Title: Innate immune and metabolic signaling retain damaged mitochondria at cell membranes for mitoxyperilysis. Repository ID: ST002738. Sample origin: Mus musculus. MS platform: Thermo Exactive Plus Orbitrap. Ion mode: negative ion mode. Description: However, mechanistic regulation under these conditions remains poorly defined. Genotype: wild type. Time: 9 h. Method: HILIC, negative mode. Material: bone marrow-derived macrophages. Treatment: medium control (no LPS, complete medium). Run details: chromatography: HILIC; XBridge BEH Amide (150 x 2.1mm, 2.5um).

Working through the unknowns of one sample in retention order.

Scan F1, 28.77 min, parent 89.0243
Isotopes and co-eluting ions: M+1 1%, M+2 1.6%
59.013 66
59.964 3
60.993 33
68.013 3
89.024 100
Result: Ion formula probably C3H5O3-.
Peak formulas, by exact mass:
  59.013 C2H3O2- (CH2O lost)
  60.993 CHO3- (C2H4 lost)
  89.024 C3H5O3- (precursor)

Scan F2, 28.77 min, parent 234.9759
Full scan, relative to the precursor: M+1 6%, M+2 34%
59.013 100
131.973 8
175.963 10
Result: Low-mass fragments fit 59.013 C2H3O2-. Formula candidates: C6H4ClN2O6-, score 0.22.

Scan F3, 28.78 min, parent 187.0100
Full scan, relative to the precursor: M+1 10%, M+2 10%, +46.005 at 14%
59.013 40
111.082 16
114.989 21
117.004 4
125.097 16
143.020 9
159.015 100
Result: Neutral losses: CO to 159.015.

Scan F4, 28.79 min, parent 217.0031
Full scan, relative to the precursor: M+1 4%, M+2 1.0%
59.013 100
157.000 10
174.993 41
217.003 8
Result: Neutral losses: C2H2O to 174.993. Low-mass fragments fit 59.013 C2H3O2-. Formula candidates: C4H11O6P2-, score 0.46.

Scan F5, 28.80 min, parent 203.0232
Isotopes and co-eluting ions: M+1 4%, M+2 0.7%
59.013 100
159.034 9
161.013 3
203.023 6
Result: Low-mass fragments fit 59.013 C2H3O2-. Formula candidates: C4H11O7S-, score 0.31; C6H8N2O4P-, score 0.26.

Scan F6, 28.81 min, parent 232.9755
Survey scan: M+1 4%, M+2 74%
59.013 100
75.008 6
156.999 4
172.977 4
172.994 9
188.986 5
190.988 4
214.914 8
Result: Low-mass fragments fit 75.008 C2H3O3-, 59.013 C2H3O2-. Formula candidates: C7H5O7S-, score 0.51. Top candidate: [M-H]- of C7H6O7S.

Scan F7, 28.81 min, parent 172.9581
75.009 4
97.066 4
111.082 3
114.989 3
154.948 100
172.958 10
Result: Reads as inorganic or metal-containing ion.

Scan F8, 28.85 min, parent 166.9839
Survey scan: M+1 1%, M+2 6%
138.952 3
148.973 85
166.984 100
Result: Likely iron adduct ion: FeC3H11O2S-.

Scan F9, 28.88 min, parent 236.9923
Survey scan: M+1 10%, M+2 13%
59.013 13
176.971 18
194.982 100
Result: Reads as inorganic or metal-containing ion.

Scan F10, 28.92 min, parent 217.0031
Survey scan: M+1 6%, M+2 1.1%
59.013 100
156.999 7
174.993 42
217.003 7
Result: Neutral losses: C2H2O to 174.993. Low-mass fragments fit 59.013 C2H3O2-. Formula candidates: C4H11O6P2-, score 0.20.

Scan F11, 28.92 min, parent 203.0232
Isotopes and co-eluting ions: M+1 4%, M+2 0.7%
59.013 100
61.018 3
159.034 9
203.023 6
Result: Low-mass fragments fit 59.013 C2H3O2-. Formula candidates: C6H8N2O4P-, score 0.39; C4H11O7S-, score 0.32.

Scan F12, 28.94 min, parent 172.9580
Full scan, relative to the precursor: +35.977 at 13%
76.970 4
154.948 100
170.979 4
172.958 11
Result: Reads as inorganic or metal-containing ion.

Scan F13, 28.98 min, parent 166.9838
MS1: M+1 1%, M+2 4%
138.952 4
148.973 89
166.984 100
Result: Likely iron adduct ion: FeC3H11O2S-.

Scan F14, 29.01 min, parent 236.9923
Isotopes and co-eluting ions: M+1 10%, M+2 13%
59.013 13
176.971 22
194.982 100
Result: Reads as inorganic or metal-containing ion.

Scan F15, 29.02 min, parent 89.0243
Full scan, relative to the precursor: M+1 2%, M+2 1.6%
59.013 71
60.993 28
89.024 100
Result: C3H5O3-; most likely C3H6O3 as [M-H]-. No structure assigned.
Chance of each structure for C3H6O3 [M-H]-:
  49% 3-hydroxypropionic acid, O=C(O)CCO
  14% Dihydroxyacetone, O=C(CO)CO
  3% oxetane-2,2-diol, OC1(O)CCO1
  34% none of these
Peak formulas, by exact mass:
  59.013 C2H3O2- (CH2O lost)
  60.993 CHO3- (C2H4 lost)
  89.024 C3H5O3- (precursor)
